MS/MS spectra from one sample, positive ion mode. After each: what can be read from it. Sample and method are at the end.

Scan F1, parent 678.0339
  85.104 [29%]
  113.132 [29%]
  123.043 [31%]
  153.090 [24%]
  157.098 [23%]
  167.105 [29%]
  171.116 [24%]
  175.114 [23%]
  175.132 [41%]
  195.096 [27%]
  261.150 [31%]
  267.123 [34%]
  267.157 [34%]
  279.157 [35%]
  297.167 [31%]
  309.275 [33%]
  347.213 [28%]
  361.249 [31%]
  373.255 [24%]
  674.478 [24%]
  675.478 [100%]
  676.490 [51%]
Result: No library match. No formula scored well. Fragments with one fitting formula: 171.116 C13H15+, 113.132 C8H17+. It comes off at 8.9 min.

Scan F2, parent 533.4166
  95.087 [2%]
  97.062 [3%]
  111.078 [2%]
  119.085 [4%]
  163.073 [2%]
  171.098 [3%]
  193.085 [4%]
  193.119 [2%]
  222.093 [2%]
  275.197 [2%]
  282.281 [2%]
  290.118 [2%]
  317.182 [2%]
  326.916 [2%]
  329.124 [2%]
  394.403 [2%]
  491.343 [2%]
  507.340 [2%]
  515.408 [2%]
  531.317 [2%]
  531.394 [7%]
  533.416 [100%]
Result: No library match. No formula scored well. Mass differences fit H2O to 515.408. Fragments with one fitting formula: 119.085 C9H11+. It comes off at 9.2 min.

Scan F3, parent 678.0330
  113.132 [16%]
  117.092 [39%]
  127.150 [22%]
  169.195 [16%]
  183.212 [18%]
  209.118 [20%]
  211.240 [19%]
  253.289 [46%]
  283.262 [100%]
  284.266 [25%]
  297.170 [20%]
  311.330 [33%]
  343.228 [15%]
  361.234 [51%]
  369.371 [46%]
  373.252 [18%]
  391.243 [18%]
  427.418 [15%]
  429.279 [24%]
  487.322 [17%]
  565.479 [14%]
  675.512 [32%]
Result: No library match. No formula scored well. Fragments with one fitting formula: 169.195 C12H25+, 117.092 C6H13O2+, 113.132 C8H17+. It comes off at 9.4 min.

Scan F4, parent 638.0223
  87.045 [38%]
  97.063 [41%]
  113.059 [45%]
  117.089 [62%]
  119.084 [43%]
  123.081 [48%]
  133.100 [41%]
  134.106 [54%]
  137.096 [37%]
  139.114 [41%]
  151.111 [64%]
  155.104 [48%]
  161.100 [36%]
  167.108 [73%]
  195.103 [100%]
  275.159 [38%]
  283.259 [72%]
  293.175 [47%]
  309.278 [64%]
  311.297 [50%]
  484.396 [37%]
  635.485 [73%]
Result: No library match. No formula scored well. Fragments with one fitting formula: 133.100 C10H13+, 87.045 C4H7O2+. It comes off at 9.4 min.

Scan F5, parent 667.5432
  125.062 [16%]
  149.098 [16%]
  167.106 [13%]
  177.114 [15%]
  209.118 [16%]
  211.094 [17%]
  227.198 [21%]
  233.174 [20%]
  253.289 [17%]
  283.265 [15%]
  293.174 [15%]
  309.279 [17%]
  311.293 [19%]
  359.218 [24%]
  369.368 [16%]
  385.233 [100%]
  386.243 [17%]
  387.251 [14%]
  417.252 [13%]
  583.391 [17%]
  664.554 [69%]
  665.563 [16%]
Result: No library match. No formula scored well. It comes off at 9.6 min.

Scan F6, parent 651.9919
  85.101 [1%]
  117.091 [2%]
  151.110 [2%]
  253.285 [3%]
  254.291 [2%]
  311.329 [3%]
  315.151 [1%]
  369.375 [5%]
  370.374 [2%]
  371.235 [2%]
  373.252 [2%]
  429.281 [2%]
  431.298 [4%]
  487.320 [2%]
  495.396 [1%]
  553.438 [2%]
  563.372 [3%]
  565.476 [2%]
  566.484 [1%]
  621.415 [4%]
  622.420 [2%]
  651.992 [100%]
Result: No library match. No formula scored well. Fragments with one fitting formula: 85.101 C6H13+. It comes off at 9.6 min.

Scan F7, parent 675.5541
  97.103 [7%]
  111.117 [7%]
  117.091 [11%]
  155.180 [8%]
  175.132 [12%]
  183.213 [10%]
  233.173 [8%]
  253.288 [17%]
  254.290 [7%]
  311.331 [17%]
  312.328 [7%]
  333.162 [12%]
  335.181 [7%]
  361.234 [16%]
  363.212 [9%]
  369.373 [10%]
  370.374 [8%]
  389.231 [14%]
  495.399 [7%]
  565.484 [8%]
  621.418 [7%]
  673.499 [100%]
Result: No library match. No formula scored well. Fragments with one fitting formula: 155.180 C11H23+, 117.091 C6H13O2+, 111.117 C8H15+. It comes off at 9.7 min.

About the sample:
Organism: Homo sapiens
Instrument: maXis
Side: Left
Method: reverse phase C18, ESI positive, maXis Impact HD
Clinical group: transplant recipients, chronic illness
Extract: methanol 100%
Time: lab visit
Material: hand skin swab
Treatment: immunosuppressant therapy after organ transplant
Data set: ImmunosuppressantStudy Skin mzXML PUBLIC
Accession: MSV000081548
